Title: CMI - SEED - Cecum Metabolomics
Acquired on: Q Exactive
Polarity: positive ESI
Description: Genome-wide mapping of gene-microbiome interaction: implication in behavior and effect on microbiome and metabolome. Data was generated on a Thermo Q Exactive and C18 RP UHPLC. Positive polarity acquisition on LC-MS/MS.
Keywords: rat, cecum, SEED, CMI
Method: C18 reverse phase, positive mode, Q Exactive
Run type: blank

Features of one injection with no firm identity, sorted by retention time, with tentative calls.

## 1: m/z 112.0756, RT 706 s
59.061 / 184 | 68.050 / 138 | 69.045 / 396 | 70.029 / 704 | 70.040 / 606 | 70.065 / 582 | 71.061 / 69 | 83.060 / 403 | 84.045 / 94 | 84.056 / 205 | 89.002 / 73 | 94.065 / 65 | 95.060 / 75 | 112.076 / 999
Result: Likely formula C6H9NO ([M+H]+, ion C6H10NO+).

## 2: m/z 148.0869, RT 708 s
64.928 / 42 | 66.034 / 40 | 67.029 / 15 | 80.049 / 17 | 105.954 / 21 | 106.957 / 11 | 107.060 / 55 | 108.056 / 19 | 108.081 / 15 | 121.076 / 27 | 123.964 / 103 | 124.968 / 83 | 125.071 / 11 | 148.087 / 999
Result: Ion formula C8H10N3+; adduct and structure open. Possibly formed in the source.

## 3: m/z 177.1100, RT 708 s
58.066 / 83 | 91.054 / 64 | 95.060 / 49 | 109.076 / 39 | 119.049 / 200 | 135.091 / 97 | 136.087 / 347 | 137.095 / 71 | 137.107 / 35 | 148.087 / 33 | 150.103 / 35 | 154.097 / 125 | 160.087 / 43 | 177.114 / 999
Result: Not annotated.

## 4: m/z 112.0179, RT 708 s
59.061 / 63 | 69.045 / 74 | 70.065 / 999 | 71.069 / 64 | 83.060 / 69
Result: Unknown.

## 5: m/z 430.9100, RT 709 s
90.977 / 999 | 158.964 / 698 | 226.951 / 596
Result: Reads as inorganic or metal-containing ion.

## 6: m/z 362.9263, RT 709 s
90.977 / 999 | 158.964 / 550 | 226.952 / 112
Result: Likely salt cluster ion: C5H5O10Na6+.

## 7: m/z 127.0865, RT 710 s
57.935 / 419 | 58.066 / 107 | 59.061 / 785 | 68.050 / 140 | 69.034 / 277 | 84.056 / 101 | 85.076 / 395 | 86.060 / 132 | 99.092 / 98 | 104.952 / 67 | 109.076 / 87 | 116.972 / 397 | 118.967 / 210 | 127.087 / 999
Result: Likely formula C6H10N2O ([M+H]+, ion C6H11N2O+).
Fragment ions: 58.066 C3H8N+ (C3H3NO lost) | 59.061 C2H7N2+ (C4H4O lost) | 68.050 C4H6N+ (C2H5NO lost) | 69.034 C4H5O+ (C2H6N2 lost) | 85.076 C4H9N2+ (C2H2O lost) | 86.060 C4H8NO+ (C2H3N lost) | 99.092 C5H11N2+ (CO lost) | 109.076 C6H9N2+ (H2O lost) | 127.087 C6H11N2O+ precursor
Ranked candidates for C6H10N2O [M+H]+: 0.45 2,4-dimethyl-4,5-dihydro-1H-pyrimidin-6-one, CC1=NC(C)CC(=O)N1 | 0.06 2-methyl-1,4,5,6-tetrahydro-1,3-diazepin-7-one, CC1=NCCCC(=O)N1 | 0.49 not listed

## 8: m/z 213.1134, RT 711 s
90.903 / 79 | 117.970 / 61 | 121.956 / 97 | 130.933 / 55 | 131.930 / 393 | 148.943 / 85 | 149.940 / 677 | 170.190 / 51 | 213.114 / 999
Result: Reads as inorganic or metal-containing ion. This scan alone may not settle the call.
